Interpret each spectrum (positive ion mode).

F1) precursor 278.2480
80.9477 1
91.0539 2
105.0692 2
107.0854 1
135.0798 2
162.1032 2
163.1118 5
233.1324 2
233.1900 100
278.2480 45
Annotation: Tentative composition C18H32NO+. Observed at 8.5 min.
Assigned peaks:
m/z 278.2480 precursor
m/z 233.1900 C16H25O+ (C2H7N lost)
m/z 163.1118 C11H15O+ (C7H17N lost)

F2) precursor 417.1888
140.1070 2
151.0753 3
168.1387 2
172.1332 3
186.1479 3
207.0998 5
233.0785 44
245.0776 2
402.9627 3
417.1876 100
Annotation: Tentative composition C21H30NaO7+. Another ion of the same compound would help confirm this. Observed at 8.3 min.
Assigned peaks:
m/z 417.1876 precursor
m/z 233.0785 C11H14NaO4+ (C10H16O3 lost)
m/z 207.0998 C10H16NaO3+
m/z 151.0753 C9H11O2+

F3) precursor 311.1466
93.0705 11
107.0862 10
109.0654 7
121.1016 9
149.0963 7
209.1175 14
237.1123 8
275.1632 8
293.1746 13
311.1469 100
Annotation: Tentative composition C14H24NaO6+. Another ion of the same compound would help confirm this. Observed at 7.6 min.
Assigned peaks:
m/z 311.1469 precursor
m/z 237.1123 C13H17O4+ (CH7NaO2 lost)
m/z 209.1175 C12H17O3+ (C2H7NaO3 lost)
m/z 149.0963 C10H13O+ (C4H11NaO5 lost)
m/z 121.1016 C9H13+ (C5H11NaO6 lost)
m/z 109.0654 C7H9O+
m/z 107.0862 C8H11+
m/z 93.0705 C7H9+

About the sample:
Mass spectrometer: Q Exactive
Run type: blank
Title: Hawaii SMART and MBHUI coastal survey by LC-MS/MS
